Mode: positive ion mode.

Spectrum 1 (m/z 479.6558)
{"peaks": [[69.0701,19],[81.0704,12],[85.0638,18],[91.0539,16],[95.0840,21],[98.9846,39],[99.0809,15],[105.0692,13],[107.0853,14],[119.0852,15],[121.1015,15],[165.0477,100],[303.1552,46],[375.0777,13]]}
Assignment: Small ions: 121.1015 C9H13+, 119.0852 C9H11+, 107.0853 C8H11+, 99.0809 C6H11O+, 91.0539 C7H7+, 81.0704 C6H9+, 69.0701 C5H9+. No formula scored well. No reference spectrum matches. Retention 633 s.

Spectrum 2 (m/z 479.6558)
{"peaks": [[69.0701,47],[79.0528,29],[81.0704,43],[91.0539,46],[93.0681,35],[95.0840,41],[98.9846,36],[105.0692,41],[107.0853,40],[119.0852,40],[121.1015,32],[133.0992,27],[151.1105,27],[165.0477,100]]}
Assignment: Small ions: 121.1015 C9H13+, 119.0852 C9H11+, 107.0853 C8H11+, 91.0539 C7H7+, 81.0704 C6H9+, 69.0701 C5H9+. No formula scored well. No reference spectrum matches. Retention 633 s.

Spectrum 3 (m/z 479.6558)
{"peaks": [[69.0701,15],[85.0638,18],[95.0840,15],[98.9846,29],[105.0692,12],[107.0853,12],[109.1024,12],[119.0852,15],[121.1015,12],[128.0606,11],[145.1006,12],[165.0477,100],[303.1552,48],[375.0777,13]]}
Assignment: Small ions: 121.1015 C9H13+, 119.0852 C9H11+, 107.0853 C8H11+, 69.0701 C5H9+. No formula scored well. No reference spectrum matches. Retention 633 s.

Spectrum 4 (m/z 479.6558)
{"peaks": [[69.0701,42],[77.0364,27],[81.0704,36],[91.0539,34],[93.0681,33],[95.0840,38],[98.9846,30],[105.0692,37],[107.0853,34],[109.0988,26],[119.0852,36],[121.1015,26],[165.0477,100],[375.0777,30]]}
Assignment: Small ions: 121.1015 C9H13+, 119.0852 C9H11+, 107.0853 C8H11+, 91.0539 C7H7+, 81.0704 C6H9+, 69.0701 C5H9+. No formula scored well. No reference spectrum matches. Retention 633 s.

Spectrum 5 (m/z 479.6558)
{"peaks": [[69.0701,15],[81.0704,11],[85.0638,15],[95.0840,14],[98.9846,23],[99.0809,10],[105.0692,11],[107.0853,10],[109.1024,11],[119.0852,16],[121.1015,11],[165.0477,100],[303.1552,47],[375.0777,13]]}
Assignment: Small ions: 121.1015 C9H13+, 119.0852 C9H11+, 107.0853 C8H11+, 99.0809 C6H11O+, 81.0704 C6H9+, 69.0701 C5H9+. No formula scored well. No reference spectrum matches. Retention 634 s.

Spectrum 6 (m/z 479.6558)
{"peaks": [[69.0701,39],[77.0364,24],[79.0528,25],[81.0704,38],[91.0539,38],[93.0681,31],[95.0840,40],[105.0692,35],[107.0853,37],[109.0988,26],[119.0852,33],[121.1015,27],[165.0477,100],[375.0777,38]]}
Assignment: Small ions: 121.1015 C9H13+, 119.0852 C9H11+, 107.0853 C8H11+, 91.0539 C7H7+, 81.0704 C6H9+, 69.0701 C5H9+. No formula scored well. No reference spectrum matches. Retention 634 s.

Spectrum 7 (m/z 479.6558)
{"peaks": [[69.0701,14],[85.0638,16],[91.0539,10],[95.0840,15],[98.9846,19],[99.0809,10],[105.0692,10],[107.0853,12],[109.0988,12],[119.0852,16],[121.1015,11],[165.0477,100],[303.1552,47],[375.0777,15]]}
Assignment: Small ions: 121.1015 C9H13+, 119.0852 C9H11+, 107.0853 C8H11+, 99.0809 C6H11O+, 91.0539 C7H7+, 69.0701 C5H9+. No formula scored well. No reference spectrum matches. Retention 634 s.

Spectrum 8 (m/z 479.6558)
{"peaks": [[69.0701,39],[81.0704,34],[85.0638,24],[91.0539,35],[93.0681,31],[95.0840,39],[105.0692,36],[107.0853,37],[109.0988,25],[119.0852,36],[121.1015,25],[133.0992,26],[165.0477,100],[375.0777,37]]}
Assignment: Small ions: 121.1015 C9H13+, 119.0852 C9H11+, 107.0853 C8H11+, 91.0539 C7H7+, 81.0704 C6H9+, 69.0701 C5H9+. No formula scored well. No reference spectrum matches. Retention 634 s.

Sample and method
Species named by the depositors: Water
Run details: material: river water passive sampler extract; method: in-house method, reversed-phase LC-HRMS
MassIVE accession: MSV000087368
